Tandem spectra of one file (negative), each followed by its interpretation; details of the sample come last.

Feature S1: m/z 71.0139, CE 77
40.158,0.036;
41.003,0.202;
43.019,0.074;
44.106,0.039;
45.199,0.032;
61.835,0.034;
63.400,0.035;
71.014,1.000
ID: Ion formula C3H3O2-; adduct and structure open. Possibly formed in the source. Retention time: 4.7 min.
Peaks:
71.014 precursor
43.019 C2H3O-
41.003 C2HO-

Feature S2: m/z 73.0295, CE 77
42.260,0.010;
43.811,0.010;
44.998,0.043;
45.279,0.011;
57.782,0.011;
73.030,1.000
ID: Ion formula C3H5O2-; adduct and structure open. A better scan would help confirm this. Retention time: 4.6 min.
Ranked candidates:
propionate, CCC(=O)O as [M-H]-, p=0.10
Hydroxyacetone, CC(=O)CO as [M-H]-, p=0.05
Glycerol, OCC(O)CO as [M-H-H2O]-, p=0.03
Methyl acetate, COC(C)=O as [M-H]-, p=0.03
none of these, p=0.79
Peaks:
73.030 precursor
44.998 CHO2-

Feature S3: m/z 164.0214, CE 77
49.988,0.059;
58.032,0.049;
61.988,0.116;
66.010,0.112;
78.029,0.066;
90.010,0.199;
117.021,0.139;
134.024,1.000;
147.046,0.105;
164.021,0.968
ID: Ion formula C5H2N5O2-; adduct and structure open. Retention time: 4.7 min.

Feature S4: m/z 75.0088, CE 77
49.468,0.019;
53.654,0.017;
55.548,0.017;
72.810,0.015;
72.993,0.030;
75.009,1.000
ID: Ion formula C2H3O3-; adduct and structure open. A better scan would help confirm this. Retention time: 4.7 min.

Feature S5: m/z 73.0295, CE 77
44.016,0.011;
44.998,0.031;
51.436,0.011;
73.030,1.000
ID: Ion formula C3H5O2-; adduct and structure open. A better scan would help confirm this. Retention time: 4.7 min.
Ranked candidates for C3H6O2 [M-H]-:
propionate, CCC(=O)O, p=0.09
Hydroxyacetone, CC(=O)CO, p=0.04
none of these, p=0.87
Peaks:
73.030 precursor
44.998 CHO2-

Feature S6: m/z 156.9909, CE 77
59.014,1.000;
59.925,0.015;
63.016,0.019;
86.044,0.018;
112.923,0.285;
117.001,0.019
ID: Mass differences fit H3PO4 to 59.014. Small ions: 59.014 C2H3O2-. Formula: undetermined. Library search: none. The spectrum may be mixed. Retention time: 4.7 min.

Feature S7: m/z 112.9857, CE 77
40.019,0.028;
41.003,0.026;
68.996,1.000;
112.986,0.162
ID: [M-H]- of C2HF3O2, probably Trifluoroacetic acid, O=C(O)C(F)(F)F. Likely class: Carboxylic acids and derivatives. Retention time: 4.7 min.
Ranked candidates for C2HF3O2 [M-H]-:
Trifluoroacetic acid, O=C(O)C(F)(F)F, p=0.82
none of these, p=0.18
Peaks:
112.986 precursor
68.996 CF3-

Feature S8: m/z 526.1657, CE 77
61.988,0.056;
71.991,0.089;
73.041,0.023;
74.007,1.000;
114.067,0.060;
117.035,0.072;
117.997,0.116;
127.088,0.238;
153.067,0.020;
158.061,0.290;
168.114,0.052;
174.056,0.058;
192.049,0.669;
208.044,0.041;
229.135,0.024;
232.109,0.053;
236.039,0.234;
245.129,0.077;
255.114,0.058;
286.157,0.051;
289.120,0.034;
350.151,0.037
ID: Ion C26H28N3O7S-, likely [M-H]- of C26H29N3O7S; structure open. Retention time: 4.7 min.
Peaks:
286.157 C16H20N3O2-
255.114 C15H15N2O2-
245.129 C14H17N2O2-
236.039 C11H10NO3S-
232.109 C12H14N3O2-
208.044 C10H10NO2S-
192.049 C10H10NOS-
174.056 C10H8NO2-
168.114 C8H14N3O-
158.061 C10H8NO-
127.088 C6H11N2O-
117.997 C3H4NO2S-
117.035 C8H5O-
114.067 C4H8N3O-
74.007 C2H4NS-
71.991 C2H2NS-

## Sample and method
Organism: Mus musculus
MS platform: Thermo orbitrap exploris 240
Preparation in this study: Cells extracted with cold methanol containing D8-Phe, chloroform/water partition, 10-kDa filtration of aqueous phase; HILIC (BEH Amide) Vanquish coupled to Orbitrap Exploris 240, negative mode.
This injection: genotype: MBC knockout; treatment: 13C-labelled BCAA (Leu, Ile, Val) tracer; time: 6 h; material: differentiated brown adipocytes; chromatography: HILIC; ACQUITY UPLC BEH Amide (100 × 2.1mm, 1.7um)
Study: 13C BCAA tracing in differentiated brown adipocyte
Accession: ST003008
